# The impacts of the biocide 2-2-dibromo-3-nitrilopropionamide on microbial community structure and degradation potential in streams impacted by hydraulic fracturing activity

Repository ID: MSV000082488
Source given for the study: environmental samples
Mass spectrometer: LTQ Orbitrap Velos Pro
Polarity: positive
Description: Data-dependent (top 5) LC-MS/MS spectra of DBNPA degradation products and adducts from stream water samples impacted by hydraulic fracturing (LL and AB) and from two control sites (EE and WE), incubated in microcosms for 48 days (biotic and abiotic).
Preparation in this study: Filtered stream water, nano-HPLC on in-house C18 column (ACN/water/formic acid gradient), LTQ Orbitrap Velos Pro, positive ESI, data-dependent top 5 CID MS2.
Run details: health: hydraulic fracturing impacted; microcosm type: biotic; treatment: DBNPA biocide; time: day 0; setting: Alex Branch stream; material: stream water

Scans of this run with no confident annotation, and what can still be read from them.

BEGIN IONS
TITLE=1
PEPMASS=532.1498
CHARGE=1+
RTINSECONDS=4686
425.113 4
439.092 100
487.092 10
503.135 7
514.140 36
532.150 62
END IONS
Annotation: Ion C31H22N3O6+, likely [M+H]+ of C31H21N3O6; structure open.
Structure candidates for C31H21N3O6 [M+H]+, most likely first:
- O=C(O)c1ccccc1C(=O)c1ccc(O)c(N=Nc2c(O)c(C(=O)Nc3ccccc3)cc3ccccc23)c1, p=0.28
- something else, p=0.72

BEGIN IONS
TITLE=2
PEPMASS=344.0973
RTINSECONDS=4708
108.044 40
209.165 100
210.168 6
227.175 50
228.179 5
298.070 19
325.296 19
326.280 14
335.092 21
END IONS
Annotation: Candidate ion formulas, none certain: C14H23BrN3O2+, score 0.19.

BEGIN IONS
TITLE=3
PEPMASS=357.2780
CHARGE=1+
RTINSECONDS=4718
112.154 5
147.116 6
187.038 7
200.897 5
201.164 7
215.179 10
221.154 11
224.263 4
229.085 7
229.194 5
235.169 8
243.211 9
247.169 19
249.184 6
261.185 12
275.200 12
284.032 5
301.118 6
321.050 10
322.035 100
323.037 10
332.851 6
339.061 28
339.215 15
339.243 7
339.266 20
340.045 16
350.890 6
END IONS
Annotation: Main product ions: 339.266 C24H35O+, 275.200 C18H27O2+, 261.185 C17H25O2+, 247.169 C16H23O2+. Tentative composition C24H37O2+. Some main peaks are unassigned, so the spectrum may be mixed.

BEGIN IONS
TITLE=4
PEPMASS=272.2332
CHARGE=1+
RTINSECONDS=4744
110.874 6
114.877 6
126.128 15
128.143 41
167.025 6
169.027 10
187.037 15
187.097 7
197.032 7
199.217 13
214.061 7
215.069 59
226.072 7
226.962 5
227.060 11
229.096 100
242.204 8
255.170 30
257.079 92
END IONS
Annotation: By mass alone: 128.143 C8H18N+, 126.128 C8H16N+.

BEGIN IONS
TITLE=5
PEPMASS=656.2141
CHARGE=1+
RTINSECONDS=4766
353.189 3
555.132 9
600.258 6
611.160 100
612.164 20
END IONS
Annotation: Candidate ion formulas, none certain: C27H39NNaO16+, score 0.08. Mass differences fit C2H7N to 611.160.

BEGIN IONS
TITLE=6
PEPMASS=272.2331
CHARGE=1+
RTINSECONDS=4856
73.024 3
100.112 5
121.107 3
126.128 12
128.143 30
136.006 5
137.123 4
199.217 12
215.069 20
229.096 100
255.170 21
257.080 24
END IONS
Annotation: By mass alone: 128.143 C8H18N+, 126.128 C8H16N+.

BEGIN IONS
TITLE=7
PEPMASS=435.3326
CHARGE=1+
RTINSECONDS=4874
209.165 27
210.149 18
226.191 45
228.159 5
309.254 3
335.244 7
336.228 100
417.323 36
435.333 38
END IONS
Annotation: Tentative composition C24H43N4O3+. This ion alone may not settle the call.

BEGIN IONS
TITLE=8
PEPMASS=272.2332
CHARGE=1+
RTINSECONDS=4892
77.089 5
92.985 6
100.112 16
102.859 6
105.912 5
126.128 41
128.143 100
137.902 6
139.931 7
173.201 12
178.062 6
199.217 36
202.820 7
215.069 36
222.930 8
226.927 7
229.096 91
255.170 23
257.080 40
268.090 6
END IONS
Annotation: By mass alone: 173.201 C10H25N2+, 128.143 C8H18N+, 126.128 C8H16N+, 100.112 C6H14N+.

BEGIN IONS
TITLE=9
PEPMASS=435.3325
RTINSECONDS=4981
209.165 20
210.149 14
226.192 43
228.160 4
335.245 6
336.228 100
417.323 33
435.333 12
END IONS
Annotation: Tentative composition C24H43N4O3+. This ion alone may not settle the call.

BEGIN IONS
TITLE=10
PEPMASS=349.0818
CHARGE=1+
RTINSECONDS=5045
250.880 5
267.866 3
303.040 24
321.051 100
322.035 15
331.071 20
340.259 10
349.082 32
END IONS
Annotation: Candidate ion formulas, none certain: C19H13N2O5+, score 0.64; C17H15F2N2O2S+, score 0.14. If right, neutral C19H12N2O5, [M+H]+. Under C19H13N2O5+: assigned ions: 331.071 C19H11N2O4+, 321.051 C17H9N2O5+. Mass differences fit H2O to 331.071, C2H4 to 321.051, C2H6O to 303.040.

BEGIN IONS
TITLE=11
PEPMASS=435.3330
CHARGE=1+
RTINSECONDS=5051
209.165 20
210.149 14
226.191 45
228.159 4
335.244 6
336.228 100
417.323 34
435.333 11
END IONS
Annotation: Tentative composition C24H43N4O3+. This ion alone may not settle the call.

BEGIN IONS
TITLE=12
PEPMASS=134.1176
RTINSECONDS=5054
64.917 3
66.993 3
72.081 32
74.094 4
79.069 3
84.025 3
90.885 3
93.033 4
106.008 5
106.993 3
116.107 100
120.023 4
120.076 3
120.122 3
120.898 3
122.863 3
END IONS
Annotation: Tentative composition C6H16NO2+. The call may need more than this one scan.

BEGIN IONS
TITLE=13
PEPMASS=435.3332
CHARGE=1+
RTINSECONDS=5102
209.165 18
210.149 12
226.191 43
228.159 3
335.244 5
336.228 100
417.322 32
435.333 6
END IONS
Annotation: Tentative composition C24H43N4O3+. This ion alone may not settle the call.
